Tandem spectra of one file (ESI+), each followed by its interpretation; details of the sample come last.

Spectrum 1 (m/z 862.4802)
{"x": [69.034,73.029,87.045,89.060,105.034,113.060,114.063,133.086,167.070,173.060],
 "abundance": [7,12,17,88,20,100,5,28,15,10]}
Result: Low-mass fragments fit 89.060 C4H9O2+, 87.045 C4H7O2+, 73.029 C3H5O2+. Possible markers: 89.060 (polyethylene glycol unit). Eluted at 12.3 min.

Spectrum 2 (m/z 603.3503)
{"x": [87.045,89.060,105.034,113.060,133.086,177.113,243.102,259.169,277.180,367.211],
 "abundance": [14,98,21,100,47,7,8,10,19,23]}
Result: Ranked ion formulas (unconfirmed): C34H51O9+ (score 0.24, explains 90%). Low-mass fragments fit 89.060 C4H9O2+, 87.045 C4H7O2+. Possible markers: 89.060 (polyethylene glycol unit). Eluted at 12.2 min.

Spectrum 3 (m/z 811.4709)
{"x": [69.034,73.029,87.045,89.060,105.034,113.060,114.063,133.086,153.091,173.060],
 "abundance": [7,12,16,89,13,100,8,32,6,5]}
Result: Low-mass fragments fit 89.060 C4H9O2+, 87.045 C4H7O2+, 73.029 C3H5O2+. Possible markers: 89.060 (polyethylene glycol unit). Eluted at 12.2 min.

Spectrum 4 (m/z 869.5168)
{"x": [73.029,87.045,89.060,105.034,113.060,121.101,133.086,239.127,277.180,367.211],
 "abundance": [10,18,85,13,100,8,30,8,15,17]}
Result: Low-mass fragments fit 89.060 C4H9O2+, 87.045 C4H7O2+, 73.029 C3H5O2+. Possible markers: 89.060 (polyethylene glycol unit). Eluted at 12.4 min.

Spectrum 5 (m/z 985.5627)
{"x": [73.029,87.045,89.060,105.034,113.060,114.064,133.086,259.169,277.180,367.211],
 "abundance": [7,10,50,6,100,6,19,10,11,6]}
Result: Low-mass fragments fit 89.060 C4H9O2+, 87.045 C4H7O2+, 73.029 C3H5O2+. Possible markers: 89.060 (polyethylene glycol unit). Eluted at 12.2 min.

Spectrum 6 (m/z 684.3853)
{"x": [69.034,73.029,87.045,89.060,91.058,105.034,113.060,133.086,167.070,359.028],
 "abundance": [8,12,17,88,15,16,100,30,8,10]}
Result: Low-mass fragments fit 89.060 C4H9O2+, 87.045 C4H7O2+, 73.029 C3H5O2+. Possible markers: 89.060 (polyethylene glycol unit). Eluted at 12.3 min.

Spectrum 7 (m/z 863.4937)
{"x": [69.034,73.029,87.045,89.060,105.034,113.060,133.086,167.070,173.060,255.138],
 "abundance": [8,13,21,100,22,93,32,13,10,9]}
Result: Low-mass fragments fit 89.060 C4H9O2+, 87.045 C4H7O2+, 73.029 C3H5O2+. Possible markers: 89.060 (polyethylene glycol unit). Eluted at 12.2 min.

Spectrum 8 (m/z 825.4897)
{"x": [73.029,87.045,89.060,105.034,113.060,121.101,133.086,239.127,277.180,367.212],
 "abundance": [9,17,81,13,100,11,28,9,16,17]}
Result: Low-mass fragments fit 89.060 C4H9O2+, 87.045 C4H7O2+, 73.029 C3H5O2+. Possible markers: 89.060 (polyethylene glycol unit). Eluted at 12.4 min.

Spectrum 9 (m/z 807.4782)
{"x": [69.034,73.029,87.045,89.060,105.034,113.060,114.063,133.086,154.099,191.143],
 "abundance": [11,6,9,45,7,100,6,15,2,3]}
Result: Low-mass fragments fit 89.060 C4H9O2+, 87.045 C4H7O2+, 73.029 C3H5O2+. Possible markers: 89.060 (polyethylene glycol unit). Eluted at 12.4 min.

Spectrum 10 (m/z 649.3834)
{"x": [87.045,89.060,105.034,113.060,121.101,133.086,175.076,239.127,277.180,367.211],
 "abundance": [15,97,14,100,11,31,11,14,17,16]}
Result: Ranked ion formulas (unconfirmed): C32H57O13+ (score 0.10, explains 94%). Low-mass fragments fit 89.060 C4H9O2+, 87.045 C4H7O2+. Possible markers: 89.060 (polyethylene glycol unit). Eluted at 12.3 min.

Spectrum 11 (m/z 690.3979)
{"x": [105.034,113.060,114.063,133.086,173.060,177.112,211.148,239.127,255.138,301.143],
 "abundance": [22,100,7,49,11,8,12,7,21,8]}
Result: Ranked ion formulas (unconfirmed): C41H56NO8+ (score 0.09, explains 93%). Eluted at 12.4 min.

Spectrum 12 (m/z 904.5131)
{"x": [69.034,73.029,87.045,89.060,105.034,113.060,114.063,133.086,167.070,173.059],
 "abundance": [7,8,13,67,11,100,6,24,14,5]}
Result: Low-mass fragments fit 89.060 C4H9O2+, 87.045 C4H7O2+, 73.029 C3H5O2+. Possible markers: 89.060 (polyethylene glycol unit). Eluted at 12.3 min.

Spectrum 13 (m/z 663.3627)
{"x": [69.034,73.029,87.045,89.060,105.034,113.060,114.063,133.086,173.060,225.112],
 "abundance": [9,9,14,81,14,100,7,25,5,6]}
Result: Ranked ion formulas (unconfirmed): C32H55O14+ (score 0.09, explains 93%). Low-mass fragments fit 89.060 C4H9O2+, 87.045 C4H7O2+, 73.029 C3H5O2+. Possible markers: 89.060 (polyethylene glycol unit). Eluted at 12.4 min.

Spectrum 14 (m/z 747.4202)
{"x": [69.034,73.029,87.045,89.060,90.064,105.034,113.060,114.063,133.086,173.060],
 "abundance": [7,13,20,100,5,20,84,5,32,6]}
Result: Low-mass fragments fit 89.060 C4H9O2+, 87.045 C4H7O2+, 73.029 C3H5O2+. Possible markers: 89.060 (polyethylene glycol unit). Eluted at 12.3 min.

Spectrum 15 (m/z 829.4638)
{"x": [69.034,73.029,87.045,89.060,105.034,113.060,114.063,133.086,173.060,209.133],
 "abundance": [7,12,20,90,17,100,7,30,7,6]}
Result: Low-mass fragments fit 89.060 C4H9O2+, 87.045 C4H7O2+, 73.029 C3H5O2+. Possible markers: 89.060 (polyethylene glycol unit). Eluted at 12.4 min.

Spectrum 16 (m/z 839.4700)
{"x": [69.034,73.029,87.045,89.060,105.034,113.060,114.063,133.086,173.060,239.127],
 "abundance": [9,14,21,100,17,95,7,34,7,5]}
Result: Low-mass fragments fit 89.060 C4H9O2+, 87.045 C4H7O2+, 73.029 C3H5O2+. Possible markers: 89.060 (polyethylene glycol unit). Eluted at 12.3 min.

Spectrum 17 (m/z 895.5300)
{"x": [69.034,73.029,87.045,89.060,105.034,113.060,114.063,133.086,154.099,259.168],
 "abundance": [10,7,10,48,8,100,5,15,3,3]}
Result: Low-mass fragments fit 89.060 C4H9O2+, 87.045 C4H7O2+, 73.029 C3H5O2+. Possible markers: 89.060 (polyethylene glycol unit). Eluted at 12.3 min.

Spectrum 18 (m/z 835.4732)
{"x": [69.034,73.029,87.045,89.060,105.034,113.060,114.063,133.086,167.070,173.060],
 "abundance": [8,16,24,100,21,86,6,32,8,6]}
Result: Low-mass fragments fit 89.060 C4H9O2+, 87.045 C4H7O2+, 73.029 C3H5O2+. Possible markers: 89.060 (polyethylene glycol unit). Eluted at 12.3 min.

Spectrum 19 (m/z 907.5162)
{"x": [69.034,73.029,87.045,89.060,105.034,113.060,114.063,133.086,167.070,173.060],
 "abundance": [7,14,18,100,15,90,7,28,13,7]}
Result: Low-mass fragments fit 89.060 C4H9O2+, 87.045 C4H7O2+, 73.029 C3H5O2+. Possible markers: 89.060 (polyethylene glycol unit). Eluted at 12.2 min.

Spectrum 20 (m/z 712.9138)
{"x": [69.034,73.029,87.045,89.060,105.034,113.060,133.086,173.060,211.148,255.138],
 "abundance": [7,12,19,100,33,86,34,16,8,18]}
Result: Low-mass fragments fit 89.060 C4H9O2+, 87.045 C4H7O2+, 73.029 C3H5O2+. Possible markers: 89.060 (polyethylene glycol unit). Eluted at 12.4 min.

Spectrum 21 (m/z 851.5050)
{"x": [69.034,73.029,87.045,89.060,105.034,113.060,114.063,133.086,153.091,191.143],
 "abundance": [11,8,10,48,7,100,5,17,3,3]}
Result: Low-mass fragments fit 89.060 C4H9O2+, 87.045 C4H7O2+, 73.029 C3H5O2+. Possible markers: 89.060 (polyethylene glycol unit). Eluted at 12.3 min.

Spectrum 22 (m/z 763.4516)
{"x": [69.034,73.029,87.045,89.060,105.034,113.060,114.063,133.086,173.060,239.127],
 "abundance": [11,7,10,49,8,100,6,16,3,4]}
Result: Low-mass fragments fit 89.060 C4H9O2+, 87.045 C4H7O2+, 73.029 C3H5O2+. Possible markers: 89.060 (polyethylene glycol unit). Eluted at 12.4 min.

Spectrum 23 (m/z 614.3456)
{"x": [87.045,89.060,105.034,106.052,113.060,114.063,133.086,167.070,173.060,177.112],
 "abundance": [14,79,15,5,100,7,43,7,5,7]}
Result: Low-mass fragments fit 89.060 C4H9O2+, 87.045 C4H7O2+. Possible markers: 89.060 (polyethylene glycol unit). Eluted at 12.2 min.

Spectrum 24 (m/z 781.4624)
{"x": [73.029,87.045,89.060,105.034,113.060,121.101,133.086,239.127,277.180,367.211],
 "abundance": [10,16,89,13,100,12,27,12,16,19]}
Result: Low-mass fragments fit 89.060 C4H9O2+, 87.045 C4H7O2+, 73.029 C3H5O2+. Possible markers: 89.060 (polyethylene glycol unit). Eluted at 12.4 min.

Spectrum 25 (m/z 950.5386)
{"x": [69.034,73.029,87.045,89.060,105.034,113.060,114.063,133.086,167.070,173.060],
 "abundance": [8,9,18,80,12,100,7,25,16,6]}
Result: Low-mass fragments fit 89.060 C4H9O2+, 87.045 C4H7O2+, 73.029 C3H5O2+. Possible markers: 89.060 (polyethylene glycol unit). Eluted at 12.4 min.

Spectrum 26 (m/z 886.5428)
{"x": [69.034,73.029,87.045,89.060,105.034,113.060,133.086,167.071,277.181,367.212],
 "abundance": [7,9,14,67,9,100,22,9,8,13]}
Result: Low-mass fragments fit 89.060 C4H9O2+, 87.045 C4H7O2+, 73.029 C3H5O2+. Possible markers: 89.060 (polyethylene glycol unit). Eluted at 12.4 min.

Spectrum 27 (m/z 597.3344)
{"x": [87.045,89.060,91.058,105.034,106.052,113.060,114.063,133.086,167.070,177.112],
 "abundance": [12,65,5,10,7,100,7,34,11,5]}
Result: Low-mass fragments fit 89.060 C4H9O2+, 87.045 C4H7O2+. Possible markers: 89.060 (polyethylene glycol unit). Eluted at 12.4 min.

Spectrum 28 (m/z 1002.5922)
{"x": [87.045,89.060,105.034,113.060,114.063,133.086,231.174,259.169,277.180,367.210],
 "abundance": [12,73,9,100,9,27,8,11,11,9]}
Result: Low-mass fragments fit 89.060 C4H9O2+, 87.045 C4H7O2+. Possible markers: 89.060 (polyethylene glycol unit). Eluted at 12.2 min.

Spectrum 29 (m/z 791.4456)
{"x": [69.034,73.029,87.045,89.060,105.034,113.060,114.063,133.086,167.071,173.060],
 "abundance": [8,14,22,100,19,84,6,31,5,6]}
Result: Low-mass fragments fit 89.060 C4H9O2+, 87.045 C4H7O2+, 73.029 C3H5O2+. Possible markers: 89.060 (polyethylene glycol unit). Eluted at 12.2 min.

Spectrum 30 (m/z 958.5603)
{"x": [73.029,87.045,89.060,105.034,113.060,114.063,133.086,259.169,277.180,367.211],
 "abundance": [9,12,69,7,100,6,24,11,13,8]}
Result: Low-mass fragments fit 89.060 C4H9O2+, 87.045 C4H7O2+, 73.029 C3H5O2+. Possible markers: 89.060 (polyethylene glycol unit). Eluted at 12.2 min.

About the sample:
Source: Theonella swinhoei
MS platform: Q Exactive
Study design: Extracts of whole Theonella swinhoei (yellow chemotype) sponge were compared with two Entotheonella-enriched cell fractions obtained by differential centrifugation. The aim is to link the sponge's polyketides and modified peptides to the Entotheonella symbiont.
Strain: yellow chemotype
Title: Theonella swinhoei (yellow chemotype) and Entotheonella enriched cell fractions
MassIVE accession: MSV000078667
